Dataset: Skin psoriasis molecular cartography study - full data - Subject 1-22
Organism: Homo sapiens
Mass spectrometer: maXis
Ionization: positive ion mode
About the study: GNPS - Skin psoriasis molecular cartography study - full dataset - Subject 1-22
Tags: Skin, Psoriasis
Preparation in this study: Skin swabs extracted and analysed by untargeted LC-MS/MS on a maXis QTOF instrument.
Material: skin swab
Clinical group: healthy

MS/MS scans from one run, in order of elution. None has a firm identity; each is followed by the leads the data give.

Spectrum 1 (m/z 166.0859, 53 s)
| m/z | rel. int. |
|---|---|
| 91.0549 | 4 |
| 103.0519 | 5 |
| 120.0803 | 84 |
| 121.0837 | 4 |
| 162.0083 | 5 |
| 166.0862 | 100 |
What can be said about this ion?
[M+H]+ of C9H11NO2; best candidate, uncertain: Phenylalanine, NC(Cc1ccccc1)C(=O)O. This scan alone may not settle the call.
Candidates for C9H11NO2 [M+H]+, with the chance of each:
- Phenylalanine, NC(Cc1ccccc1)C(=O)O: 0.65
- not listed: 0.35
Peaks:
- m/z 166.0862 C9H12NO2+ precursor
- m/z 120.0803 C8H10N+ (loss of CH2O2)
- m/z 91.0549 C7H7+ (loss of C2H5NO2)

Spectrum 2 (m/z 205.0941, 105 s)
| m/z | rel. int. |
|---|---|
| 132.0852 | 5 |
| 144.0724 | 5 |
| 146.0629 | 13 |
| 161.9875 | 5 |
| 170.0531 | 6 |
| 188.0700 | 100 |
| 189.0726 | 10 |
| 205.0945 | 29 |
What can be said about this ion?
Best ion formula, uncertain: C9H14N2NaO2+. This ion alone may not settle the call.

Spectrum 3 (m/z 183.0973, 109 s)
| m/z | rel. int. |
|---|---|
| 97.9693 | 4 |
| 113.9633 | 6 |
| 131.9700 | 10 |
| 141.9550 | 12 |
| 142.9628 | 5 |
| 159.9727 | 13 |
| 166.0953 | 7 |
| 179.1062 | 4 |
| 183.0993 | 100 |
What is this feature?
Likely inorganic or metal-containing ion.

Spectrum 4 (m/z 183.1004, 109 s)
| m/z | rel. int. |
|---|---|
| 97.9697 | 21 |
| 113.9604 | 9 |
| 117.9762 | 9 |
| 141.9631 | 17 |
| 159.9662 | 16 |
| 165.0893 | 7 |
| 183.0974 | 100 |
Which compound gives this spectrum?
Likely inorganic or metal-containing ion.

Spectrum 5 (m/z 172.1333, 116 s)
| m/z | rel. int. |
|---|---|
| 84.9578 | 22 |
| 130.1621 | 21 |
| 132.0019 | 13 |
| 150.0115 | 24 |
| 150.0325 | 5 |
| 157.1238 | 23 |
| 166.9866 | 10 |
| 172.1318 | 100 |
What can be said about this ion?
The ion is C9H18NO2+.

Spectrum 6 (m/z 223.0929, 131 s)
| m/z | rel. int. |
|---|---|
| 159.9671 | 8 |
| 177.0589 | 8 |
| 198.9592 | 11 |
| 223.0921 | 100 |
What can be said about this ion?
Best ion formula, uncertain: C10H16NaO4+. This scan alone may not settle the call.

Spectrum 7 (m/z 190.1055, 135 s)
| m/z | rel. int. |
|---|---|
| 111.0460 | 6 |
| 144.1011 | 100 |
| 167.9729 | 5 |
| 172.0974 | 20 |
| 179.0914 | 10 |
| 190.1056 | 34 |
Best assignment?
Best ion formula, uncertain: C8H16NO4+. Class: Carboxylic acids and derivatives.
Peaks:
- m/z 190.1056 C8H16NO4+ precursor
- m/z 172.0974 C8H14NO3+ (loss of H2O)
- m/z 144.1011 C7H14NO2+ (loss of CH2O2)

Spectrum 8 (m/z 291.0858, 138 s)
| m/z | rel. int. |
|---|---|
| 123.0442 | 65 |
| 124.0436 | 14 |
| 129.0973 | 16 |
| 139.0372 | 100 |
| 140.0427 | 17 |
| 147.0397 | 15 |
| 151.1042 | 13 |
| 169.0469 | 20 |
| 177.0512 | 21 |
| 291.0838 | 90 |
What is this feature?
Ion C15H15O6+, likely [M+H]+ of C15H14O6; structure open. Some main peaks are unassigned, so the spectrum may be mixed.

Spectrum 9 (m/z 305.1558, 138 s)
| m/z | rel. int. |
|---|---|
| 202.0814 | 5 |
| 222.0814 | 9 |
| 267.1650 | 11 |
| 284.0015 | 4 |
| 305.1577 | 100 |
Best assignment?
Best ion formula, uncertain: C12H26NaO7+. This ion alone may not settle the call.

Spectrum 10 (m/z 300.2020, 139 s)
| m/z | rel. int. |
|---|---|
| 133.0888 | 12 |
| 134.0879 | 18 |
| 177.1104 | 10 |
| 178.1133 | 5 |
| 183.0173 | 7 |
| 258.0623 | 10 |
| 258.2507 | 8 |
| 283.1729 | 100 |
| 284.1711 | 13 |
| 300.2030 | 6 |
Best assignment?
Best ion formula, uncertain: C12H30NO7+. This ion alone may not settle the call.
Peaks:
- m/z 300.2030 C12H30NO7+ precursor
- m/z 284.1711 C11H26NO7+ (loss of CH4)
- m/z 283.1729 C12H27O7+ (loss of NH3)

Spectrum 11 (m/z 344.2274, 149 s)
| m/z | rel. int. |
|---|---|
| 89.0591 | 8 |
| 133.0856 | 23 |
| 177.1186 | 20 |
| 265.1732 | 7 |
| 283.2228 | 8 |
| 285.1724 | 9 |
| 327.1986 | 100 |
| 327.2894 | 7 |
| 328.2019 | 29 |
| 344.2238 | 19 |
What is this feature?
C14H30O8, seen as [M+NH4]+; assigned to heptaethylene glycol, OCCOCCOCCOCCOCCOCCOCCO. Class: Organooxygen compounds. This scan alone may not settle the call.
Candidates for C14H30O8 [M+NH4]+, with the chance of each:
- heptaethylene glycol, OCCOCCOCCOCCOCCOCCOCCO: 0.91
- not listed: 0.09
Peaks:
- m/z 344.2238 C14H34NO8+ precursor
- m/z 327.1986 C14H31O8+ (loss of NH3)
- m/z 133.0856 C6H13O3+ from *CCOCCOCCO
- m/z 89.0591 C4H9O2+ from *CCOCCO

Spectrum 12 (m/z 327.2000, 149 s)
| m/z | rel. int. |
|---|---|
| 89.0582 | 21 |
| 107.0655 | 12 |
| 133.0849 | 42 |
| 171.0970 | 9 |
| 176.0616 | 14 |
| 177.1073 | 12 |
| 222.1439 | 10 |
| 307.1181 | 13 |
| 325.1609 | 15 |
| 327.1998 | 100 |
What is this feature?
[M+H]+ of C14H30O8, probably heptaethylene glycol, OCCOCCOCCOCCOCCOCCOCCO.

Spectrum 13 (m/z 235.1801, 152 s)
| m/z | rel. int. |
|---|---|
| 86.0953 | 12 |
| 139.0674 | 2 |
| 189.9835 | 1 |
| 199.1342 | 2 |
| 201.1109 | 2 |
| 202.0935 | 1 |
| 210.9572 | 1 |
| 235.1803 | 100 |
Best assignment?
Ion C14H23N2O+, likely [M+H]+ of C14H22N2O; structure open. Class: Benzene and substituted derivatives.
Peaks:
- m/z 235.1803 C14H23N2O+ precursor
- m/z 199.1342 C14H17N+•
- m/z 86.0953 C5H12N+ (loss of C9H11NO)

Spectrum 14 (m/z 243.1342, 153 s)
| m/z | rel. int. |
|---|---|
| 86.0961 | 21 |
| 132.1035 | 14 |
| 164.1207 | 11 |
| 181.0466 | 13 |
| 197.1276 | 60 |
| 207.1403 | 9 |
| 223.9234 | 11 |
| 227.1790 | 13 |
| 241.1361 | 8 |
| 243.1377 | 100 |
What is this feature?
Losses from the precursor: CH2O2 to 197.1276. Low-mass fragments fit 86.0961 C5H12N+. Possible markers: 86.0961 (leucine or isoleucine immonium). Candidate ion formulas, none certain: C11H19N2O4+ (score 0.41, explains 34%).

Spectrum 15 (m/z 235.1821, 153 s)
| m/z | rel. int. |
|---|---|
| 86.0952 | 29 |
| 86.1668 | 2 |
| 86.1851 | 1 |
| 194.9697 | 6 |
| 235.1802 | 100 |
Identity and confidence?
Ion C14H23N2O+, likely [M+H]+ of C14H22N2O; structure open. This scan alone may not settle the call.
Peaks:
- m/z 235.1802 C14H23N2O+ precursor
- m/z 86.0952 C5H12N+ (loss of C9H11NO)

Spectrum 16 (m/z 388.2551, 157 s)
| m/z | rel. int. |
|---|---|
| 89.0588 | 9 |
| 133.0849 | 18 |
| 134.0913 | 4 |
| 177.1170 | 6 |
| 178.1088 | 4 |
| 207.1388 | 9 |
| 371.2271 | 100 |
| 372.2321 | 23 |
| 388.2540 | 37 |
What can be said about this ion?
[M+NH4]+ of C16H34O9, probably Octaethylene glycol, OCCOCCOCCOCCOCCOCCOCCOCCO. This scan alone may not settle the call.
Candidates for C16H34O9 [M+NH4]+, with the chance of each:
- Octaethylene glycol, OCCOCCOCCOCCOCCOCCOCCOCCO: 0.84
- not listed: 0.16
Peaks:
- m/z 388.2540 C16H38NO9+ precursor
- m/z 371.2271 C16H35O9+ (loss of NH3)
- m/z 207.1388 C13H19O2+ (loss of C3H19NO7)
- m/z 133.0849 C6H13O3+ from *CCOCCOCCO
- m/z 89.0588 C4H9O2+ from *CCOCCO

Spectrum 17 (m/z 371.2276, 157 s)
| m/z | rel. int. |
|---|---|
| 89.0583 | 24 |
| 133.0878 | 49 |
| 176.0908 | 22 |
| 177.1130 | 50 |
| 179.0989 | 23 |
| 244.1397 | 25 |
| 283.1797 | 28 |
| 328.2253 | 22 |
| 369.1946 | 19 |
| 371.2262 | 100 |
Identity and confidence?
Best ion formula, uncertain: C16H35O9+. Some main peaks are unassigned, so the spectrum may be mixed.

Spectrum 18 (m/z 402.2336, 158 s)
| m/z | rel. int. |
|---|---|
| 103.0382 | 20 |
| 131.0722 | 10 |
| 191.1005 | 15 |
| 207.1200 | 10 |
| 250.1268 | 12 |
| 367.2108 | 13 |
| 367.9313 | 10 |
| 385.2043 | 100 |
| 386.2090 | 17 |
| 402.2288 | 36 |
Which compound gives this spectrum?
Best ion formula, uncertain: C20H33N3NaO4+. This scan alone may not settle the call.

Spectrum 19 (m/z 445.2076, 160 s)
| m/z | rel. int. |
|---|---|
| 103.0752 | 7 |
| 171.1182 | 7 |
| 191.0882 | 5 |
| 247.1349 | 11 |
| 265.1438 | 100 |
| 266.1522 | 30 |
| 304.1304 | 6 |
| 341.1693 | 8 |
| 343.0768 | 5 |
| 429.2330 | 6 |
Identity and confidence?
[M+H]+ of C21H32O10; a weak lead is dihydrophaseic acid 4-O-glucoside, CC(C=CC1(O)C2(C)COC1(C)CC(OC1OC(CO)C(O)C(O)C1O)C2)=CC(=O)O or something close to it.
Candidates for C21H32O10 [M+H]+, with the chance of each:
- dihydrophaseic acid 4-O-glucoside, CC(C=CC1(O)C2(C)COC1(C)CC(OC1OC(CO)C(O)C(O)C1O)C2)=CC(=O)O: 0.52
- not listed: 0.48
Peaks:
- m/z 266.1522 C15H22O4+•
- m/z 265.1438 C15H21O4+ (loss of C6H12O6)
- m/z 103.0752 C5H11O2+

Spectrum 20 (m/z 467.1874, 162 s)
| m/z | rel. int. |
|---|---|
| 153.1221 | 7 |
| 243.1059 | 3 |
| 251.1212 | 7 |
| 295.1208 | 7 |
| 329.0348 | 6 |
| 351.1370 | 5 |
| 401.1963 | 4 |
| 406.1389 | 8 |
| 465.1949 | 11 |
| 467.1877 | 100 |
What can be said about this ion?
The ion is C21H32NaO10+. This ion alone may not settle the call.

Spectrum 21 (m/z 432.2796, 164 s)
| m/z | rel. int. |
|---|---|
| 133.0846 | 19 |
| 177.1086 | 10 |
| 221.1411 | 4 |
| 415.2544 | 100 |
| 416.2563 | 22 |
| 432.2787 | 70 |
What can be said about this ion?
Best ion formula, uncertain: C18H42NO10+. This ion alone may not settle the call.
Peaks:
- m/z 432.2787 C18H42NO10+ precursor
- m/z 415.2544 C18H39O10+ (loss of NH3)
- m/z 133.0846 C6H13O3+

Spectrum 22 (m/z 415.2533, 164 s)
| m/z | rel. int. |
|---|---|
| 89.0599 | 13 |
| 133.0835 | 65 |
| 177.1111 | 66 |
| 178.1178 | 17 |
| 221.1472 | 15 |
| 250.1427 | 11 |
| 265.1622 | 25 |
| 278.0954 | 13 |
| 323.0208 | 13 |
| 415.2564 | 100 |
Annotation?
[M+H]+ of C18H38O10, probably Nonaethylene glycol, OCCOCCOCCOCCOCCOCCOCCOCCOCCO.

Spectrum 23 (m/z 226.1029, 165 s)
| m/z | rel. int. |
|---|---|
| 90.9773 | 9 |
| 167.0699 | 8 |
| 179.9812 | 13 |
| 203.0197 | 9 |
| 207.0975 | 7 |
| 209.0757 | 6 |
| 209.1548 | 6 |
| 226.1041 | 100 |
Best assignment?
Best ion formula, uncertain: C9H17NNaO4+. This ion alone may not settle the call.

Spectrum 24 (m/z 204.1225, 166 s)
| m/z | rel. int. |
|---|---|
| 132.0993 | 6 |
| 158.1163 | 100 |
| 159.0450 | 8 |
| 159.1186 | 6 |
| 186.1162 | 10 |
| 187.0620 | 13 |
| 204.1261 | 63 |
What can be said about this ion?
Losses from the precursor: CH2O2 to 158.1163. Candidate ion formulas, none certain: C9H18NO4+ (score 0.75, explains 41%). The first would be C9H17NO4 as [M+H]+.

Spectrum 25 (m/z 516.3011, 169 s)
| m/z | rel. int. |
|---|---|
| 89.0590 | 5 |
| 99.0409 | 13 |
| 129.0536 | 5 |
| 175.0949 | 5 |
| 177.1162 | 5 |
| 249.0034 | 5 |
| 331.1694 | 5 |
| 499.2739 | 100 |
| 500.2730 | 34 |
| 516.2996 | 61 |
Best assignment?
Losses from the precursor: NH3 to 499.2739. Low-mass fragments fit 89.0590 C4H9O2+.

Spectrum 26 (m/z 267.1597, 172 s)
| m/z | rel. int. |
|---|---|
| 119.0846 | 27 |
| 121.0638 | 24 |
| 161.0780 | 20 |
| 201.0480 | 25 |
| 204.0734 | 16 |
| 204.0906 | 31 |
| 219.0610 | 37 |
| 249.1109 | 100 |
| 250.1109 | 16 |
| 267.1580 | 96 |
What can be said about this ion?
Best ion formula, uncertain: C15H23O4+. This scan alone may not settle the call. Some main peaks are unassigned, so the spectrum may be mixed.

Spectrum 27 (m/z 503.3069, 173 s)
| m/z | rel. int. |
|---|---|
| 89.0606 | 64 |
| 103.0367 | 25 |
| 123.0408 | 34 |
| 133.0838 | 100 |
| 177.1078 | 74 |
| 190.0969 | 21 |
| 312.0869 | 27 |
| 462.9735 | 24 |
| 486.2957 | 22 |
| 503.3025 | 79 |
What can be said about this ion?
The ion is C22H47O12+. Some main peaks are unassigned, so the spectrum may be mixed.

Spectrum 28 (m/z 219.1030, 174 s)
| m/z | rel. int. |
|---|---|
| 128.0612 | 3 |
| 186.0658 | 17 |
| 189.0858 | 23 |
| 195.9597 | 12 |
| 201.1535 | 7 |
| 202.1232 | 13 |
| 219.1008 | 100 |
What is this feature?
The ion is C13H15O3+. This scan alone may not settle the call.

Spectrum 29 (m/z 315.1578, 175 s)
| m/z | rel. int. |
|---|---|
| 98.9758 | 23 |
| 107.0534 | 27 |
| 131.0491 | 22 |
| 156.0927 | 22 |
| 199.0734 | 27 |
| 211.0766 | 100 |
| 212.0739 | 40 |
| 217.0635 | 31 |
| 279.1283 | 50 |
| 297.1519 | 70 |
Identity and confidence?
Ion C19H23O4+, likely [M+H]+ of C19H22O4; structure open. Some main peaks are unassigned, so the spectrum may be mixed.

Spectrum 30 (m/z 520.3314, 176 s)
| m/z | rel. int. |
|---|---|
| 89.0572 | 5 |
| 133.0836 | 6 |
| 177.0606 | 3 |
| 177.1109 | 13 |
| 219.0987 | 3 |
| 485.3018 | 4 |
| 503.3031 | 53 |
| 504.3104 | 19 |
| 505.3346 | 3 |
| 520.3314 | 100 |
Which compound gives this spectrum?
[M+NH4]+ of C22H46O12, probably undecaethylene glycol, OCCOCCOCCOCCOCCOCCOCCOCCOCCOCCOCCO. Class: Organooxygen compounds. This scan alone may not settle the call.
Candidates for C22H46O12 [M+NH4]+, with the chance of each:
- undecaethylene glycol, OCCOCCOCCOCCOCCOCCOCCOCCOCCOCCOCCO: 0.70
- not listed: 0.30
Peaks:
- m/z 520.3314 C22H50NO12+ precursor
- m/z 503.3031 C22H47O12+ (loss of NH3)
- m/z 177.1109 C8H17O4+ from *CCOCCOCCOCCO

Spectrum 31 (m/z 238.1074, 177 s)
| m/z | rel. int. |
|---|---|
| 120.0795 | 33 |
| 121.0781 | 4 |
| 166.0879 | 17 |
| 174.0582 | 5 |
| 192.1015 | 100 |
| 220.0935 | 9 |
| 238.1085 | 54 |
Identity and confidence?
Ion C12H16NO4+, likely [M+H]+ of C12H15NO4; structure open. This scan alone may not settle the call.
Candidates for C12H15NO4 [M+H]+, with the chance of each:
- N-lactoyl-phenylalanine, CC(O)C(=O)NC(Cc1ccccc1)C(=O)O: 0.29
- 3-hydroxypropionyl phenylalanine, O=C(CCO)NC(Cc1ccccc1)C(=O)O: 0.05
- not listed: 0.66
Peaks:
- m/z 238.1085 C12H16NO4+ precursor
- m/z 192.1015 C11H14NO2+ (loss of CH2O2)
- m/z 120.0795 C8H10N+ (loss of C4H6O4)

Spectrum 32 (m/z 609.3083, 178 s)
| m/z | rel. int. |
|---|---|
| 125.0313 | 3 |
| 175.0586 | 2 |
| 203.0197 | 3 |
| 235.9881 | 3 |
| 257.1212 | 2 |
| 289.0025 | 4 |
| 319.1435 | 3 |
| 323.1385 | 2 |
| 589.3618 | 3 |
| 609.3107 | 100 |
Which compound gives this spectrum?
The ion is C26H50NaO14+. This ion alone may not settle the call.

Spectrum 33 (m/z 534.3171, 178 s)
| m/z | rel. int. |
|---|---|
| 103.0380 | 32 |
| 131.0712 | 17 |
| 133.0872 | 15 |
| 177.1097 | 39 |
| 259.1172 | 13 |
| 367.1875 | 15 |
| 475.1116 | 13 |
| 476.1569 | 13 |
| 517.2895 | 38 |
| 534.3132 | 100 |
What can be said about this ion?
Losses from the precursor: NH3 to 517.2895. Candidate ion formulas, none certain: C28H44N3O7+ (score 0.51, explains 71%). Under C28H44N3O7+: fragment formulas: 517.2895 C28H41N2O7+, 367.1875 C18H27N2O6+, 259.1172 C12H19O6+, 131.0712 C6H11O3+, 103.0380 C4H7O3+.

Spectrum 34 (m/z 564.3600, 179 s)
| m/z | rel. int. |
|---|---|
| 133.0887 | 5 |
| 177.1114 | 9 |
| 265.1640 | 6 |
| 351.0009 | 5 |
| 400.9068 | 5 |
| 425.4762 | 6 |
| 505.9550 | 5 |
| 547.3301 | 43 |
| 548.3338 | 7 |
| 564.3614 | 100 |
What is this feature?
[M+NH4]+ of C24H50O13, probably dodecaethylene glycol, OCCOCCOCCOCCOCCOCCOCCOCCOCCOCCOCCOCCO. This scan alone may not settle the call.
Candidates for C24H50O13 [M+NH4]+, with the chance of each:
- dodecaethylene glycol, OCCOCCOCCOCCOCCOCCOCCOCCOCCOCCOCCOCCO: 0.80
- not listed: 0.20
Peaks:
- m/z 564.3614 C24H54NO13+ precursor
- m/z 547.3301 C24H51O13+ (loss of NH3)
- m/z 265.1640 C12H25O6+ from *CCOCCOCCOCCOCCOCCO
- m/z 177.1114 C8H17O4+ from *CCOCCOCCOCCO
